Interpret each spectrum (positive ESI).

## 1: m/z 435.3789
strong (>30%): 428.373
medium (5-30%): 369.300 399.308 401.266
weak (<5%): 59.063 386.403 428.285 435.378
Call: Composition C23H51N2O5+; not identified further. Another ion of the same compound would help confirm this. Much of the strong signal is not assigned to this ion. Elutes at 2.2 min.

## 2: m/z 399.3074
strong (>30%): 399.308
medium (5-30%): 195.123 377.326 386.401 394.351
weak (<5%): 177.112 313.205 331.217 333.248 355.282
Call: Composition C21H44NaO5+; not identified further. Another ion of the same compound would help confirm this. Elutes at 2.2 min.

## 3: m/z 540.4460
strong (>30%): 327.202 [C14H31O8+] 524.372 540.446 [C28H62NO8+ (precursor)]
medium (5-30%): 133.086 177.112 184.074 [C9H12O4+•] 523.422 [C28H59O8+ (loss of NH3)]
weak (<5%): 89.061 492.342 506.361
Call: C28H62NO8+; most likely C28H58O8 as [M+NH4]+. No structure assigned. Elutes at 2.4 min.
Chance of each structure for C28H58O8 [M+NH4]+: CCCCCCCCCCCCCCOCCOCCOCCOCCOCCOCCOCCO (41%) | CCCCCCCCCCCCC(C)OCCOCCOCCOCCOCCOCCOCCO (in silico) (6%) | something else (53%)

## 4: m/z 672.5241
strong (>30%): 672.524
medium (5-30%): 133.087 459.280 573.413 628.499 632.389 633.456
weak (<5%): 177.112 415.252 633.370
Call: Best ion formula, uncertain: C34H74NO11+. This spectrum alone may not be enough to confirm it. Elutes at 2.2 min.

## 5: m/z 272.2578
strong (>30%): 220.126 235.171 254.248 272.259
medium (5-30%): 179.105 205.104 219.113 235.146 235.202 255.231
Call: Composition C16H34NO2+; not identified further. Much of the strong signal is not assigned to this ion. Elutes at 1.8 min.

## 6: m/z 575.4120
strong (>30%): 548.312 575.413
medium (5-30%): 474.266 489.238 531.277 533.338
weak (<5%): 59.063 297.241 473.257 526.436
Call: Best ion formula, uncertain: C29H60NaO9+. Another ion of the same compound would help confirm this. Much of the strong signal is not assigned to this ion. Elutes at 1.9 min.

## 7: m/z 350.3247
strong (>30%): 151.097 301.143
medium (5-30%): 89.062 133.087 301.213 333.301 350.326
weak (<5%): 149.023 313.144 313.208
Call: Mass differences fit NH3 to 333.301. Fragments with one fitting formula: 133.087 C6H13O3+. Formula: undetermined. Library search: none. Elutes at 2.2 min.

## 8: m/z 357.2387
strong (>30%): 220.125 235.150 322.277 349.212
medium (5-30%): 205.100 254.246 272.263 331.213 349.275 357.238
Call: Best ion formula, uncertain: C18H38KO4+. Another ion of the same compound would help confirm this. Much of the strong signal is not assigned to this ion. Elutes at 1.8 min.

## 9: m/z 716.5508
strong (>30%): 716.551 [C36H78NO12+ (precursor)]
medium (5-30%): 459.281 [C20H43O11+] 503.306 [C22H47O12+] 672.526
weak (<5%): 133.087 [C6H13O3+] 177.112 [C8H17O4+] 221.139 [C10H21O5+] 628.498 633.454 699.523 [C36H75O12+ (loss of NH3)]
Call: Best ion formula, uncertain: C36H78NO12+. Elutes at 2.2 min.

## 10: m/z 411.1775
strong (>30%): 133.066 [C9H9O+]
medium (5-30%): 59.062 177.112
weak (<5%): 115.074 130.876
Call: Best ion formula, uncertain: C22H28NaO6+. Elutes at 2.1 min.

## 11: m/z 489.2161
strong (>30%): 321.029 [C11H15O7P2+] 377.092 [C15H23O7P2+] 425.267 433.154 [C19H31O7P2+ (loss of C4H8)] 489.216 [C23H39O7P2+ (precursor)]
medium (5-30%): 147.021 [C5H8O3P+] 165.031 [C5H10O4P+]
weak (<5%): 175.015 241.061 244.997
Call: Best ion formula, uncertain: C23H39O7P2+. Another ion of the same compound would help confirm this. Elutes at 2.1 min.

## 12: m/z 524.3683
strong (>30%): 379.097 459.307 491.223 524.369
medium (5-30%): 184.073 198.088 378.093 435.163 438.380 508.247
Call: Best ion formula, uncertain: C26H55NO7P+. Elutes at 2.1 min.

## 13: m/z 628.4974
strong (>30%): 531.274 628.498 [C32H70NO10+ (precursor)]
medium (5-30%): 119.086 [C9H11+] 133.087 [C6H13O3+] 263.128 [C15H19O4+] 415.253 [C18H39O10+]
weak (<5%): 133.065 [C9H9O+] 177.112 [C8H17O4+] 397.198 411.181
Call: C32H70NO10+; most likely C32H66O10 as [M+NH4]+. No structure assigned. Elutes at 2.2 min.
Chance of each structure for C32H66O10 [M+NH4]+: CCCCCCCCCCCCCCOCCOCCOCCOCCOCCOCCOCCOCCOCCO (21%) | CCCCCCCCCCCCC(C)OCCOCCOCCOCCOCCOCCOCCOCCOCCO (in silico) (3%) | something else (76%)

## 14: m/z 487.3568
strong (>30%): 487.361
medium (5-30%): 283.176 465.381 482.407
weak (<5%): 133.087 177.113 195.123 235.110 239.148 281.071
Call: Best ion formula, uncertain: C25H52NaO7+. Elutes at 2.0 min.

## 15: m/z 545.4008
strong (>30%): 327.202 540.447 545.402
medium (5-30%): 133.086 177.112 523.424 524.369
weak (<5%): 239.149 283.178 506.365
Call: Best ion formula, uncertain: C28H58NaO8+. Another ion of the same compound would help confirm this. Elutes at 2.4 min.

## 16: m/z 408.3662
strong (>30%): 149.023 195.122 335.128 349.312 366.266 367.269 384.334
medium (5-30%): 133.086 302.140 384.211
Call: Best ion formula, uncertain: C22H50NO5+. This scan alone may not settle the call. Much of the strong signal is not assigned to this ion. Elutes at 2.4 min.

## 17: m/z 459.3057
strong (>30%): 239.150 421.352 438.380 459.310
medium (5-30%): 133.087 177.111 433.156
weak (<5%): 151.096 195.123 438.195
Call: Best ion formula, uncertain: C23H48KO6+. Another ion of the same compound would help confirm this. Elutes at 2.1 min.

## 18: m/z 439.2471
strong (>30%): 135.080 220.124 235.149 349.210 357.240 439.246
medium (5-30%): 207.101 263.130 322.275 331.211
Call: The ion at 220.124 would be the monomer if this is a proton-bound dimer. Formula: undetermined. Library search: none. Elutes at 1.8 min.

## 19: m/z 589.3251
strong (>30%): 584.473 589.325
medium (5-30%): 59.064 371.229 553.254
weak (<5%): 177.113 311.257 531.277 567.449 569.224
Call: Best ion formula, uncertain: C35H45N2O6+. Another ion of the same compound would help confirm this. Elutes at 2.2 min.

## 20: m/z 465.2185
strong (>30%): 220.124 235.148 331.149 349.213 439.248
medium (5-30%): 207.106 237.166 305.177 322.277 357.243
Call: Formula: undetermined. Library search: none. Elutes at 1.9 min.

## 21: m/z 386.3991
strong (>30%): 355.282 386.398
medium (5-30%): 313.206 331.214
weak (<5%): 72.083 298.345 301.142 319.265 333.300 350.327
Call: Best ion formula, uncertain: C24H52NO2+. This scan alone may not settle the call. Elutes at 2.2 min.

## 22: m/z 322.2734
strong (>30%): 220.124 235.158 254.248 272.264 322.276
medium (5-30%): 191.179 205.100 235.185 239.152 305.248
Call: Composition C20H36NO2+; not identified further. Elutes at 1.8 min.

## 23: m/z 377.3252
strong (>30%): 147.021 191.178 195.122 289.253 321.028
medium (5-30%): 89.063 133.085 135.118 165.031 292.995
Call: Best ion formula, uncertain: C21H45O5+. This scan alone may not settle the call. Elutes at 2.1 min.

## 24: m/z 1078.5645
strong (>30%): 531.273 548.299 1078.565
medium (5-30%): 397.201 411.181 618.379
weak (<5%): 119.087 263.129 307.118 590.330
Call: Best ion formula, uncertain: C66H80NO12+. Another ion of the same compound would help confirm this. Much of the strong signal is not assigned to this ion. Elutes at 2.1 min.

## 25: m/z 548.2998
strong (>30%): 119.086 [C9H11+] 263.128 [C15H19O4+] 531.273 [C33H39O6+ (loss of NH3)]
medium (5-30%): 133.066 [C9H9O+] 235.148 [C18H19+] 307.118 [C16H19O6+] 397.201 [C24H29O5+] 411.181 [C24H27O6+] 548.299 [C33H42NO6+ (precursor)]
weak (<5%): 243.102 [C15H15O3+]
Call: C33H42NO6+; most likely C33H38O6 as [M+NH4]+. No structure assigned. Elutes at 2.2 min.

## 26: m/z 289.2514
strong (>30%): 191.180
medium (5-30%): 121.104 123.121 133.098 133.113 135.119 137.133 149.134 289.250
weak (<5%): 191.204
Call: Tentative formulas, best first: C20H33O+ (36% of fragment height). Assuming C20H33O+: peaks explained: 191.180 C14H23+, 137.133 C10H17+. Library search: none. Elutes at 2.1 min.

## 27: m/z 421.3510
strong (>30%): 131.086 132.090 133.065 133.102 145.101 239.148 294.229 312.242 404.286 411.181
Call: Best ion formula, uncertain: C23H49O6+. This scan alone may not settle the call. Elutes at 2.1 min.

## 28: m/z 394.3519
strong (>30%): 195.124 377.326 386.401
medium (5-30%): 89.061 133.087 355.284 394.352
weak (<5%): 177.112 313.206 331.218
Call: Composition C21H48NO5+; not identified further. Elutes at 2.2 min.

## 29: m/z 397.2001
strong (>30%): 119.086 [C9H11+] 379.281 397.201 [C24H29O5+ (precursor)]
medium (5-30%): 133.065 [C9H9O+] 250.087 263.128 [C15H19O4+] 287.236 314.208 332.217 380.329
Call: Best ion formula, uncertain: C24H29O5+. Elutes at 2.2 min.

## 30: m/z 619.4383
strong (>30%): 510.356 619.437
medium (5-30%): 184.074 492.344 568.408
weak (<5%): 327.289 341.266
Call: Best ion formula, uncertain: C31H64NaO10+. Another ion of the same compound would help confirm this. Much of the strong signal is not assigned to this ion. Elutes at 1.9 min.

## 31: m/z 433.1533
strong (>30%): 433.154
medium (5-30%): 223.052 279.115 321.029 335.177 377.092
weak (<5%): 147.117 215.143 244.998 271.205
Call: Mass differences fit C4H8 to 377.092, H3PO4 to 335.177. Fragments with one fitting formula: 147.117 C11H15+. Formula: undetermined. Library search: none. Elutes at 2.1 min.

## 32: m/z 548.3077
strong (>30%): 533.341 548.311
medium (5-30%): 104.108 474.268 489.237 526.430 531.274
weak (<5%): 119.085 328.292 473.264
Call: Mass differences fit C3H9N to 489.237. Fragments with one fitting formula: 119.085 C9H11+. Formula: undetermined. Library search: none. Elutes at 1.9 min.

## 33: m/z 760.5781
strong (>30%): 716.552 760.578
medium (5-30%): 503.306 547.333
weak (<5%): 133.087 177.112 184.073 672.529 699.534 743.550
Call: Best ion formula, uncertain: C38H82NO13+. This scan alone may not settle the call. Elutes at 2.2 min.

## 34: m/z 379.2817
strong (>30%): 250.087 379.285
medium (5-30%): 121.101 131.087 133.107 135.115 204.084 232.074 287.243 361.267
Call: Fragments with one fitting formula: 121.101 C9H13+. Formula: undetermined. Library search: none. Elutes at 2.2 min.

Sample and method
Sample origin: Mus musculus
Sample metadata: material: retinal tissue; method: QTOF positive mode; sex: male; time: 1 year old
Data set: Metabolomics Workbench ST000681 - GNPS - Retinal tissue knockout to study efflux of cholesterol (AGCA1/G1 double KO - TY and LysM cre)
